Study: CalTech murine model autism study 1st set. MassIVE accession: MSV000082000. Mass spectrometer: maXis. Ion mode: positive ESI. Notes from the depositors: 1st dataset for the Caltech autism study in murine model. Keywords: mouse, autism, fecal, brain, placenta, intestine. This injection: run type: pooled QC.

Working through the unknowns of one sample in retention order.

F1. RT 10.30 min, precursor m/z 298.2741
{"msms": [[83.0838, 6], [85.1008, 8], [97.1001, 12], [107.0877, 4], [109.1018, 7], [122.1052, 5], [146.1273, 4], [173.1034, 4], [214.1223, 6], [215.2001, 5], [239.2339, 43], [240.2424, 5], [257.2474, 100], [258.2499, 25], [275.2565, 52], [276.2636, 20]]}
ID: Ion formula probably C18H36NO2+. Another ion of the same compound would help confirm this. Much of the strong signal is not assigned to this ion.

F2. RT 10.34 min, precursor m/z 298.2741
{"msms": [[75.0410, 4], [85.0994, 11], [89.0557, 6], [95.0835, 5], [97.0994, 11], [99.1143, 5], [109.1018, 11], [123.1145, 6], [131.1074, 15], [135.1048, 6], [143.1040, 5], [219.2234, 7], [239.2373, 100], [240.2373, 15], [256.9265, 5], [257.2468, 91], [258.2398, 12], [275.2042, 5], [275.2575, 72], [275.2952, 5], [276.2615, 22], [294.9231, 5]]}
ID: Ion formula probably C18H36NO2+. This spectrum alone may not be enough to confirm it. Confidence 0.56.
Assigned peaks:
  109.1018 C8H13+ (C10H23NO2 lost)
  131.1074 C7H15O2+ (C11H21N lost)
  239.2373 C16H31O+ (C2H5NO lost)
  257.2468 C16H33O2+ (C2H3N lost)

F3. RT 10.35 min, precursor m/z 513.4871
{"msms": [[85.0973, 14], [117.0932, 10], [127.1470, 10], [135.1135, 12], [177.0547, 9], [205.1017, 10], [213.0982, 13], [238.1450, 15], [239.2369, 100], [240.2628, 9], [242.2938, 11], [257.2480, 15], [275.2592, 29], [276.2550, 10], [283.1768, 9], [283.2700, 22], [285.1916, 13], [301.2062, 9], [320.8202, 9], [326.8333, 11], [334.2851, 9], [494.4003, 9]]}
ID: Ion formula probably C32H65O4+. Confidence 0.88.
Assigned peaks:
  127.1470 C9H19+
  239.2369 C16H31O+
  257.2480 C16H33O2+
  275.2592 C16H35O3+

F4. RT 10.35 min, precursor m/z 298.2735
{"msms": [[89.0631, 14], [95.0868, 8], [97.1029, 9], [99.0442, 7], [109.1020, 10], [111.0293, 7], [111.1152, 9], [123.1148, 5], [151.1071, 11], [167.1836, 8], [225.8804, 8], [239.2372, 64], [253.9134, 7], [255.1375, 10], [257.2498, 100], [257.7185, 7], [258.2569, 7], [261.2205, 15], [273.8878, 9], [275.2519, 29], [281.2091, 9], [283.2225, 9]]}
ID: The ion is C18H36NO2+. This scan alone may not settle the call.

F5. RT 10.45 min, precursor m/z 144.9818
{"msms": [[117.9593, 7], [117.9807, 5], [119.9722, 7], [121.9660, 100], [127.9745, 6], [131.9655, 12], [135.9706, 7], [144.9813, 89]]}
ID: Likely inorganic or metal-containing ion. Confidence 0.80.

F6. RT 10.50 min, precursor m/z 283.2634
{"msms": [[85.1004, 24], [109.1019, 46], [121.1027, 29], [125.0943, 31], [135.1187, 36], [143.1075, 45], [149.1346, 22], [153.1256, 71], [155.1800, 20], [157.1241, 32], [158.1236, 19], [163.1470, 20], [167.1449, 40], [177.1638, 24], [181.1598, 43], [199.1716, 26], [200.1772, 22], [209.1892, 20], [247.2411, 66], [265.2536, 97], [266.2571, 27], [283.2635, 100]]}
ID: The ion is C18H35O2+. This scan alone may not settle the call.

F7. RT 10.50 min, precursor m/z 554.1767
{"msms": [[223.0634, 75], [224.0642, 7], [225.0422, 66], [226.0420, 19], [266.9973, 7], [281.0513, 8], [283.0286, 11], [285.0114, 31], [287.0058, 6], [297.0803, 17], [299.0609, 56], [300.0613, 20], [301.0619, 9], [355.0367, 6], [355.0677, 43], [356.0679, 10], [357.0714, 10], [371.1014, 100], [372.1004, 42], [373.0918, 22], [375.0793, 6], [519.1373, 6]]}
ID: Likely siloxane background ion. Confidence 0.95.

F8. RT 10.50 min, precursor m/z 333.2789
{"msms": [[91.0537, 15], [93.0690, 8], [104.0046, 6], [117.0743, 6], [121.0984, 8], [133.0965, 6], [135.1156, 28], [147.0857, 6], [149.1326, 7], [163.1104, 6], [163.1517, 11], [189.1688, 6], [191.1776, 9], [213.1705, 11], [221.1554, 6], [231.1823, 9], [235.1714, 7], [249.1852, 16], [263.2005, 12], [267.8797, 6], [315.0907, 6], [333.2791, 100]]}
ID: The ion is C22H37O2+.

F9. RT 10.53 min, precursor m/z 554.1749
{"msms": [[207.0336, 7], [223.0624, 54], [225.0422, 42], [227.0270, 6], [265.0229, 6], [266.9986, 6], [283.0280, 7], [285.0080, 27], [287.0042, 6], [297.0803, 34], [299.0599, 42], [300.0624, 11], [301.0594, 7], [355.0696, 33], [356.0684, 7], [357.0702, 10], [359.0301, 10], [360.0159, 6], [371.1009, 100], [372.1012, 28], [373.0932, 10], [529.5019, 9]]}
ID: Likely siloxane background ion. Confidence 0.95.

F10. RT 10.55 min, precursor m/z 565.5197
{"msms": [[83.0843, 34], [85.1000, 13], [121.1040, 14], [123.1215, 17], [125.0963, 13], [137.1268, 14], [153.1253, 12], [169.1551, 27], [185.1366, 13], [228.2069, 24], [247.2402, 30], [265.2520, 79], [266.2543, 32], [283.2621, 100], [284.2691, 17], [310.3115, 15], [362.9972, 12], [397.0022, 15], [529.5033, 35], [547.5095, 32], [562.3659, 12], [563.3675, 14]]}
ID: The ion is C36H69O4+.

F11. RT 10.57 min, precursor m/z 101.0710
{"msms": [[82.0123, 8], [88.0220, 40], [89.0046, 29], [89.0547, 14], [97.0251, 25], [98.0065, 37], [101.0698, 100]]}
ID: Ion C4H9N2O+, likely [M+H]+ of C4H8N2O; structure open.

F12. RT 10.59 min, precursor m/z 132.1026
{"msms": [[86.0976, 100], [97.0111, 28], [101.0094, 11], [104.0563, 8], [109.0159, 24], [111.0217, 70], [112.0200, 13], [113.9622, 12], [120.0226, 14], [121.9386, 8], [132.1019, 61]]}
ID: Ion formula probably C6H14NO2+. This scan alone may not settle the call.

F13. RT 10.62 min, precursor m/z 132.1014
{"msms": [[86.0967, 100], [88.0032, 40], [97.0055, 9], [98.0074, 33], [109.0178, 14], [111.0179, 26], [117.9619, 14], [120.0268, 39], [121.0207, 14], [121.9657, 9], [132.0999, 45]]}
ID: Ion C6H14NO2+, likely [M+H]+ of C6H13NO2; structure open. Much of the strong signal is not assigned to this ion.

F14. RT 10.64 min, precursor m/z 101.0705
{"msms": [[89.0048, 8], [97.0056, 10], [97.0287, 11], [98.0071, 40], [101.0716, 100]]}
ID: Ion formula probably C4H9N2O+. This scan alone may not settle the call.

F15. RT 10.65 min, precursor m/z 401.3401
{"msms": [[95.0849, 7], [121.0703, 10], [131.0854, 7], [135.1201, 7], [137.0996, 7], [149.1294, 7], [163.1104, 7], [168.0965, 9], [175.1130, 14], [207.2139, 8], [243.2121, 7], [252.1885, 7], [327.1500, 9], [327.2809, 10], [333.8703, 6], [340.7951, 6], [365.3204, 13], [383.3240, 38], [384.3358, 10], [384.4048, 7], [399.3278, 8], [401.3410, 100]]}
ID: The ion is C27H45O2+.
